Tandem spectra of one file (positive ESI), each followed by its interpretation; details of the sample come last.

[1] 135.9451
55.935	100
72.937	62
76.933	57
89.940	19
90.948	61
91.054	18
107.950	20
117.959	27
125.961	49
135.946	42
Likely inorganic or metal-containing ion. Retention time: 8 s.

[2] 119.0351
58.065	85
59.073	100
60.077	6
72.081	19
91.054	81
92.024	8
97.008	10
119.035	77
Ion formula C5H3N4+; adduct and structure open. This ion alone may not settle the call. Retention time: 20 s.

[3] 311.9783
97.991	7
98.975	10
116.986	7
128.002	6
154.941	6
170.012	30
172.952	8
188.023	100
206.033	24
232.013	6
Likely metal adduct ion. Retention time: 19 s.

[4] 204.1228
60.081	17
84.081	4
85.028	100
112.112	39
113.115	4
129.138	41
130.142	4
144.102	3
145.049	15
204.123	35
Tentatively Acetylcarnitine, CC(=O)OC(CC(=O)O)C[N+](C)(C)C or a related isomer (C9H18NO4, [M]+). Retention time: 17 s.
Ranked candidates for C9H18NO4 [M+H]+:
Acetylcarnitine, CC(=O)OC(CC(=O)O)C[N+](C)(C)C: 0.30
not listed: 0.70
Peak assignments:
204.123 C9H18NO4+ (precursor)
145.049 C6H9O4+
112.112 C7H14N+
85.028 C4H5O2+
84.081 C5H10N+
60.081 C3H10N+

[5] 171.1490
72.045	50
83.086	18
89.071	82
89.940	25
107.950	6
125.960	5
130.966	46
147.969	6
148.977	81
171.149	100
[M+H]+ of C9H18N2O; best candidate, uncertain: 3-Cyclohexyl-1,1-dimethylurea, CN(C)C(=O)NC1CCCCC1. Retention time: 7 s.

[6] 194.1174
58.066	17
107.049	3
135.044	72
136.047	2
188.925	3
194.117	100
[M]+ of C11H16NO2; best candidate, uncertain: (4-carboxyphenyl)methyl-trimethylazanium, C[N+](C)(C)Cc1ccc(C(=O)O)cc1. Retention time: 3 s.
Ranked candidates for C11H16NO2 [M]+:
(4-carboxyphenyl)methyl-trimethylazanium, C[N+](C)(C)Cc1ccc(C(=O)O)cc1: 0.58
(3-carboxyphenyl)methyl-trimethylazanium, C[N+](C)(C)Cc1cccc(C(=O)O)c1: 0.06
not listed: 0.36
Peak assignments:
194.117 C11H16NO2+ (precursor)
135.044 C8H7O2+
107.049 C7H7O+
58.066 C3H8N+

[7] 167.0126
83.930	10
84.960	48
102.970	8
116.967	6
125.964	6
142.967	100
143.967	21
Likely inorganic or metal-containing ion. Retention time: 10 s.

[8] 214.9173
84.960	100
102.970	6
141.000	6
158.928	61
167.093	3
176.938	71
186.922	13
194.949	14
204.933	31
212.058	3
Likely inorganic or metal-containing ion. Retention time: 7 s.

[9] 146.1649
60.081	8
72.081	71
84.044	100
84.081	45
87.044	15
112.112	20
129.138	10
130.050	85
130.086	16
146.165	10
Ion formula C7H20N3+; adduct and structure open. Much of the strong signal is not assigned to this ion. Retention time: 14 s.

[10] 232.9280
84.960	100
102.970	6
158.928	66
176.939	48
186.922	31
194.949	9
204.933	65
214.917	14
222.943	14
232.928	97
Likely inorganic or metal-containing ion. Retention time: 7 s.

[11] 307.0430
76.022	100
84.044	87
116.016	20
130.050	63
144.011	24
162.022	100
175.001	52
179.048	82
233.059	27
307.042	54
Best ion formula, uncertain: C10H12KN4O5+. This ion alone may not settle the call. Retention time: 17 s.

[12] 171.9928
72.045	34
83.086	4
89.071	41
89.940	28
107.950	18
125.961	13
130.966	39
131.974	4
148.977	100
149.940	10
Likely inorganic or metal-containing ion. Retention time: 5 s.

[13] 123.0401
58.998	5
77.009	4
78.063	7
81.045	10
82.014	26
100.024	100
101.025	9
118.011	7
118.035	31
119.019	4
Probably not a sample metabolite as such: magnesium adduct ion, MgC4H7N2O+. Retention time: 13 s.

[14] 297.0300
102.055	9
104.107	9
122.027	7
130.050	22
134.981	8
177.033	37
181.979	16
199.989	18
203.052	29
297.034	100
Unassigned. Retention time: 17 s.

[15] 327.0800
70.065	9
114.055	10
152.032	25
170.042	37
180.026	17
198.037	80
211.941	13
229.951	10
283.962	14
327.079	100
[M+Na]+ of C11H16N2O8; probably spaglumic acid, CC(=O)NC(CC(=O)O)C(=O)NC(CCC(=O)O)C(=O)O or a near isomer. Retention time: 21 s.
Ranked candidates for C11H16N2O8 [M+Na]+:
spaglumic acid, CC(=O)NC(CC(=O)O)C(=O)NC(CCC(=O)O)C(=O)O: 0.78
CC(=O)NC(CC(=O)NC(CCC(=O)O)C(=O)O)C(=O)O: 0.09
not listed: 0.13
Peak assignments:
327.079 C11H16N2NaO8+ (precursor)
198.037 C6H9NNaO5+
180.026 C6H7NNaO4+
170.042 C5H9NNaO4+
152.032 C5H7NNaO3+
114.055 C5H8NO2+
70.065 C4H8N+

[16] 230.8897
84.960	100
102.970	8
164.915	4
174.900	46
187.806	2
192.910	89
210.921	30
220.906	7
Likely inorganic or metal-containing ion. Retention time: 10 s.

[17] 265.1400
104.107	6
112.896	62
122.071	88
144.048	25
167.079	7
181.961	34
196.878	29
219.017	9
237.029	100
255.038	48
Small ions: 122.071 C6H8N3+, 104.107 C5H14NO+. Retention time: 14 s.

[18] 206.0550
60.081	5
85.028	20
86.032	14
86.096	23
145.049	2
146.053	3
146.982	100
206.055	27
[M+Na]+ of C5H14NO4P; best candidate, uncertain: Phosphocholine, C[N+](C)(C)CCOP(=O)([O-])O. Retention time: 17 s.
Ranked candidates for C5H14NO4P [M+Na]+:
Phosphocholine, C[N+](C)(C)CCOP(=O)([O-])O: 0.67
not listed: 0.33
Peak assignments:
206.055 C5H14NNaO4P+ (precursor)
146.982 C2H5NaO4P+
86.096 C5H12N+
60.081 C3H10N+

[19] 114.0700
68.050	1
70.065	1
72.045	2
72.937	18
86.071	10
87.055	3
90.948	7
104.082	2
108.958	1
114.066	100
No annotation. Retention time: 15 s.

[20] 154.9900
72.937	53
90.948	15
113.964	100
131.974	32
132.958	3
Likely inorganic or metal-containing ion. Retention time: 6 s.

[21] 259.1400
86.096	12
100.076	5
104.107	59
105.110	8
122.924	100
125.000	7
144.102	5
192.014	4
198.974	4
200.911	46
Small ions: 144.102 C7H14NO2+, 104.107 C5H14NO+, 86.096 C5H12N+. Possible markers: 104.107 (choline). Retention time: 14 s.

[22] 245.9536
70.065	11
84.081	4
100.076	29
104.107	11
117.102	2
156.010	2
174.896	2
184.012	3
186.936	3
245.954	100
Unknown. Retention time: 15 s.

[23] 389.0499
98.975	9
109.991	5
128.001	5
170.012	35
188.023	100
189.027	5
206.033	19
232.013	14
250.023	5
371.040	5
Formula candidates: C10H19N2O10P2+ (85% of fragment height). Retention time: 20 s.

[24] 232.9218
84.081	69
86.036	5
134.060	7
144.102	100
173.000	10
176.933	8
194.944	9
Likely inorganic or metal-containing ion. A better scan would help confirm this. Retention time: 14 s.

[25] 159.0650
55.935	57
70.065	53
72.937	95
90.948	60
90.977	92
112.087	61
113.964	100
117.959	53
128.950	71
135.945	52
Unassigned. Retention time: 13 s.

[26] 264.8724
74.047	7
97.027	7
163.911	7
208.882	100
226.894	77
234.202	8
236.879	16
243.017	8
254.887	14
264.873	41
Likely inorganic or metal-containing ion. Retention time: 4 s.

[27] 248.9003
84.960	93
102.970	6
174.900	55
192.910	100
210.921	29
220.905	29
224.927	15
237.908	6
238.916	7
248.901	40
Likely inorganic or metal-containing ion. Retention time: 3 s.

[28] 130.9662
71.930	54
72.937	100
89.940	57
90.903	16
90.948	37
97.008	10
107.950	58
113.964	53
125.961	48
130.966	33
Likely inorganic or metal-containing ion. Retention time: 3 s.

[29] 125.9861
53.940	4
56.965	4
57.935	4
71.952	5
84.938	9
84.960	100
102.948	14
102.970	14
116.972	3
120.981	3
Likely inorganic or metal-containing ion. Retention time: 3 s.

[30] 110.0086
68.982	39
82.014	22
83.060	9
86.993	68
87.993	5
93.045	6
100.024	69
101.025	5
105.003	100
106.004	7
Probably not a sample metabolite as such: magnesium adduct ion, MgC3H4NO2+. Retention time: 13 s.

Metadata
Sample origin: Mus musculus
Acquired on: Q Exactive
Preparation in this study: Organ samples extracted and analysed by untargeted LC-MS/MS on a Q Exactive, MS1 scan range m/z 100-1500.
This injection: sex: female; material: brain
Data set: ABX 3D Mouse Plates 22-28
Tags: 3DMouse
Repository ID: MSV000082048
